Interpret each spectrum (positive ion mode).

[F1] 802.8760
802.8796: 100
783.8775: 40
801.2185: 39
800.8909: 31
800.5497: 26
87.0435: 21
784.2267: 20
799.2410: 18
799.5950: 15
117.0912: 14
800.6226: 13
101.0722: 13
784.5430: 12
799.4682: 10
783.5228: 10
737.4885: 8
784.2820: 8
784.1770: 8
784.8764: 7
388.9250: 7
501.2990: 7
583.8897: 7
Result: Low-mass fragments fit 117.0912 C6H13O2+, 87.0435 C4H7O2+. Retention 10.1 min.

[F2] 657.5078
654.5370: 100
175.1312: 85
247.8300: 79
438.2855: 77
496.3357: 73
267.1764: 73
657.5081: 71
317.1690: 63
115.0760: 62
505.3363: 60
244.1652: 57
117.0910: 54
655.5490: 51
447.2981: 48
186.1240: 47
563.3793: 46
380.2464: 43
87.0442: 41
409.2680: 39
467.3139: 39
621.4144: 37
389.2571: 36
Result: Low-mass fragments fit 117.0910 C6H13O2+, 115.0760 C6H11O2+, 87.0442 C4H7O2+. Retention 10.1 min.

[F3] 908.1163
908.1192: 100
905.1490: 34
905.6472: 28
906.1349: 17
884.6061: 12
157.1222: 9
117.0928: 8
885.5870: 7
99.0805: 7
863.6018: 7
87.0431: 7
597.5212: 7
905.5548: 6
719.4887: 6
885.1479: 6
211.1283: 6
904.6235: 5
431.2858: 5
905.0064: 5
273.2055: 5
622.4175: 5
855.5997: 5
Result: Low-mass fragments fit 99.0805 C6H11O+, 87.0431 C4H7O2+. Retention 10.2 min.

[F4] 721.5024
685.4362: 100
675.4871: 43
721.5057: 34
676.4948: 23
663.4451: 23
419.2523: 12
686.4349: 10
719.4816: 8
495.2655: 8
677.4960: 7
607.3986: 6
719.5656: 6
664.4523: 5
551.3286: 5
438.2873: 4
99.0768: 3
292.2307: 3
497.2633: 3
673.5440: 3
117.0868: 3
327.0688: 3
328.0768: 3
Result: Ion formula probably C44H70N2O4P+. Another ion of the same compound would help confirm this. Retention 10.3 min.

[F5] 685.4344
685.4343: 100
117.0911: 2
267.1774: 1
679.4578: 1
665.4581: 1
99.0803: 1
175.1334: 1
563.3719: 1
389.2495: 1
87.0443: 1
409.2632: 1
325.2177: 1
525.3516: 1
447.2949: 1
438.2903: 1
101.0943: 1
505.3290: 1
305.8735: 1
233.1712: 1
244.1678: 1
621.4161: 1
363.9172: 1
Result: Ion formula probably C42H63NaO4P+. Another ion of the same compound would help confirm this. Retention 10.3 min.

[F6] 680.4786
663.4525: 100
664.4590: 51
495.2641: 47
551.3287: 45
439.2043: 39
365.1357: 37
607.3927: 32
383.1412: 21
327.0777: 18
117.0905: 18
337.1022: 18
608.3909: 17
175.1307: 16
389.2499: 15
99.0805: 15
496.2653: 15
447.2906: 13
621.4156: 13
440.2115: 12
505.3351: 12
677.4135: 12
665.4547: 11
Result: Main product ions: 663.4525 C42H64O4P+, 551.3287 C34H48O4P+, 495.2641 C30H40O4P+, 439.2043 C26H32O4P+. Likely Tris(2,4-di-tert-butylphenyl)phosphate, CC(C)(C)c1ccc(OP(=O)(Oc2ccc(C(C)(C)C)cc2C(C)(C)C)Oc2ccc(C(C)(C)C)cc2C(C)(C)C)c(C(C)(C)C)c1 (C42H63O4P, [M+NH4]+). Likely class: Organic phosphoric acids and derivatives. Estimated probability 0.79. Retention 10.3 min.
Structure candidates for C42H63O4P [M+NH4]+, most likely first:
  0.79 Tris(2,4-di-tert-butylphenyl)phosphate, CC(C)(C)c1ccc(OP(=O)(Oc2ccc(C(C)(C)C)cc2C(C)(C)C)Oc2ccc(C(C)(C)C)cc2C(C)(C)C)c(C(C)(C)C)c1
  0.21 not listed

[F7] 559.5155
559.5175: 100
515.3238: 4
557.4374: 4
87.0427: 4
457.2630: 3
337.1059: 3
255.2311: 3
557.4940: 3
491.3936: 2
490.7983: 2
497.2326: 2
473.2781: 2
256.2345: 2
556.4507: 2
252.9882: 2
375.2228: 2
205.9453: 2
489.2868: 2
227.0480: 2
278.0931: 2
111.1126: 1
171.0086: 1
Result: Ion formula probably C34H68N2NaO2+. Another ion of the same compound would help confirm this. Retention 10.4 min.

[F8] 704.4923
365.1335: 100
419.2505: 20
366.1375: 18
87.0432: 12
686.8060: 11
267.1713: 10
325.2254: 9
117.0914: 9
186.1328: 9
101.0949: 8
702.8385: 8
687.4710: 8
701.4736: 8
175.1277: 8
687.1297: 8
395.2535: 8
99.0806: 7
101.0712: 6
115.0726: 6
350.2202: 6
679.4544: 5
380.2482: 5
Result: Low-mass fragments fit 117.0914 C6H13O2+, 99.0806 C6H11O+, 87.0432 C4H7O2+. Retention 10.4 min.

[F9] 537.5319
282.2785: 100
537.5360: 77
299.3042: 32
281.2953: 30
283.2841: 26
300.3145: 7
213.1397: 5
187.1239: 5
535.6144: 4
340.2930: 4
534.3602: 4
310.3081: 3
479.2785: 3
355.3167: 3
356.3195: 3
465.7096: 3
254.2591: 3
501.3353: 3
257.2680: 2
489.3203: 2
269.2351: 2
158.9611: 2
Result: Main product ions: 299.3042 C18H39N2O+, 282.2785 C18H36NO+, 281.2953 C18H37N2+. [M+H]+ of C34H68N2O2; a weak lead is N-[2-(hexadecanoylamino)ethyl]hexadecanamide, CCCCCCCCCCCCCCCC(=O)NCCNC(=O)CCCCCCCCCCCCCCC or something close to it. Likely class: Fatty Acyls. Estimated probability 0.65. Retention 10.4 min.
Structure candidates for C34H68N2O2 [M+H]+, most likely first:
  0.65 N-[2-(hexadecanoylamino)ethyl]hexadecanamide, CCCCCCCCCCCCCCCC(=O)NCCNC(=O)CCCCCCCCCCCCCCC
  0.35 not listed

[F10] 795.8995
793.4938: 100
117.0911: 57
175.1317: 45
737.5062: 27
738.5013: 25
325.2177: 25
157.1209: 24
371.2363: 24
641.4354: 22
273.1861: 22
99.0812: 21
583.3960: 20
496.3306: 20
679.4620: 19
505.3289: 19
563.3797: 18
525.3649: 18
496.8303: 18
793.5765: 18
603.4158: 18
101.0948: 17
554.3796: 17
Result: Low-mass fragments fit 117.0911 C6H13O2+, 99.0812 C6H11O+. Retention 10.4 min.

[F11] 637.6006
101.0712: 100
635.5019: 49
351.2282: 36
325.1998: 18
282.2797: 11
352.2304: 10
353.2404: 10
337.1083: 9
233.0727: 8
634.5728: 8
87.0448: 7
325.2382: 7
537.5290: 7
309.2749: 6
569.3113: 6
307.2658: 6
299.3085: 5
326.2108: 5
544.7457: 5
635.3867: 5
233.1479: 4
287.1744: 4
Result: Reads as inorganic or metal-containing ion. This scan alone may not settle the call. Estimated probability 0.78. Retention 10.5 min.

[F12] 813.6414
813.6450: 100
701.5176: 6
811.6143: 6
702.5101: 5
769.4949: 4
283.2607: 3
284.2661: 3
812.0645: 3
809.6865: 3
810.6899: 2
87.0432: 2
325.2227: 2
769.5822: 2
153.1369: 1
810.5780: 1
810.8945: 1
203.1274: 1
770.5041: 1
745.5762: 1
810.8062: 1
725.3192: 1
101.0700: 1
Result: Precursor loses C5H8 to 745.5762. Low-mass fragments fit 101.0700 C4H9N2O+, 87.0432 C4H7O2+. Retention 10.5 min.

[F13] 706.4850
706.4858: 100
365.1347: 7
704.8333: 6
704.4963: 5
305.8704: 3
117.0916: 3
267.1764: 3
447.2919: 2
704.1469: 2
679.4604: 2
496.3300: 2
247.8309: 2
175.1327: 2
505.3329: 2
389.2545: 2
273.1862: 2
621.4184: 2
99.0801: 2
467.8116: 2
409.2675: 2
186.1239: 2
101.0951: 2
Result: Low-mass fragments fit 117.0916 C6H13O2+. Retention 10.6 min.

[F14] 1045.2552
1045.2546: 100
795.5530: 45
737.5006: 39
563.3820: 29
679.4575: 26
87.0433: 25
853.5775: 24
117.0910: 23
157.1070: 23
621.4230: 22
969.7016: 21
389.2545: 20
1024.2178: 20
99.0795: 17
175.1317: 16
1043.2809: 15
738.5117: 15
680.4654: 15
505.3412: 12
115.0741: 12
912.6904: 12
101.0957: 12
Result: Low-mass fragments fit 117.0910 C6H13O2+, 87.0433 C4H7O2+. Retention 10.6 min.

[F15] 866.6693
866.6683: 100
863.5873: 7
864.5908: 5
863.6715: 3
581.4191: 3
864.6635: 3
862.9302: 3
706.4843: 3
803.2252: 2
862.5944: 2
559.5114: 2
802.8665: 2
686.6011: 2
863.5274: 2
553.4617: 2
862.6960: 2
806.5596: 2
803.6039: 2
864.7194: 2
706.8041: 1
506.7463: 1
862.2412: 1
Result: Ion formula probably C48H93NNaO10+. Another ion of the same compound would help confirm this. Retention 10.6 min.

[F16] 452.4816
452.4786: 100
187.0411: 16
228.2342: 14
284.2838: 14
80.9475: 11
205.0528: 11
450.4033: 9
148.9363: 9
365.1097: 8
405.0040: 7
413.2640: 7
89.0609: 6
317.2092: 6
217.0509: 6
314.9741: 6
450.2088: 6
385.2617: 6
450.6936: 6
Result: Ion formula probably C30H62NO+. This scan alone may not settle the call. Retention 10.7 min.

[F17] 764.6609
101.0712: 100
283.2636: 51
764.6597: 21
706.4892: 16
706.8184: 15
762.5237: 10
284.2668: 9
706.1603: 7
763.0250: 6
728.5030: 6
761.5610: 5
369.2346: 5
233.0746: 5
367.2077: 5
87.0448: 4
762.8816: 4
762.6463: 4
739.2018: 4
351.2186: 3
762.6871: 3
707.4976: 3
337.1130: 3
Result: Peaks explained: 283.2636 C18H35O2+, 87.0448 C4H7O2+. Ion formula probably C43H90NO9+. Much of the strong signal is not assigned to this ion. Retention 10.7 min.

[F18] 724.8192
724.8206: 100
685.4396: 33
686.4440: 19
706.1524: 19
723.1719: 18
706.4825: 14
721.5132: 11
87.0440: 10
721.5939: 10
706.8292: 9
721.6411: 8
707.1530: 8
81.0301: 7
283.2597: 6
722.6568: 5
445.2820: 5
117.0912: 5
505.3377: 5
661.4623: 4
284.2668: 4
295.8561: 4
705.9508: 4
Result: Low-mass fragments fit 117.0912 C6H13O2+, 87.0440 C4H7O2+. Retention 10.7 min.

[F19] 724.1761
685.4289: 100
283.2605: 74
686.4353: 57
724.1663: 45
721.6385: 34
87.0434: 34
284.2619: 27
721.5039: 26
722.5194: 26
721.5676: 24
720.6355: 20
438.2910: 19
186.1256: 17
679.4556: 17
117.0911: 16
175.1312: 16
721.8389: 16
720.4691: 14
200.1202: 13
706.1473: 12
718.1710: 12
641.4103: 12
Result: Low-mass fragments fit 117.0911 C6H13O2+, 87.0434 C4H7O2+. Retention 10.8 min.

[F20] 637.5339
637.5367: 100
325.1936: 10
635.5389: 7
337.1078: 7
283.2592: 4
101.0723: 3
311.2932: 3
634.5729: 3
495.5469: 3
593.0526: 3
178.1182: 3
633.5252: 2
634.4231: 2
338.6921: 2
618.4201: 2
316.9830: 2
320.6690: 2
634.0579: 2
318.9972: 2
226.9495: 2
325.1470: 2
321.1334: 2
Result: Reads as inorganic or metal-containing ion. This scan alone may not settle the call. Estimated probability 0.75. Retention 10.8 min.

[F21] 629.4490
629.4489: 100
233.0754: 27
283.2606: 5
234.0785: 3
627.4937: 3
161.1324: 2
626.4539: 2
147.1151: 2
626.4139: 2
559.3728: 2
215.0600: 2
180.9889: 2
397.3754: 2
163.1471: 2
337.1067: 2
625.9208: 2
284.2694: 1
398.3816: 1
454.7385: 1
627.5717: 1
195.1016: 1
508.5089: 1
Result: Ion formula probably C37H61N2O6+. This scan alone may not settle the call. Estimated probability 0.78. Retention 10.8 min.

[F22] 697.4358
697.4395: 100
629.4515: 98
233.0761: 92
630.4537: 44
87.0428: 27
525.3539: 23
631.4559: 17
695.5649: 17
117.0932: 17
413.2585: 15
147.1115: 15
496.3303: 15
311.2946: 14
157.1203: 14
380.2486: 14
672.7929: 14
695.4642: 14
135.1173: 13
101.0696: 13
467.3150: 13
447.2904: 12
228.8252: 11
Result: Low-mass fragments fit 147.1115 C6H15N2O2+, 135.1173 C10H15+. Retention 10.8 min.

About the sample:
Source: Homo sapiens
MS platform: maXis
Sample metadata: material: feces
Project: Danone fermentation study
MassIVE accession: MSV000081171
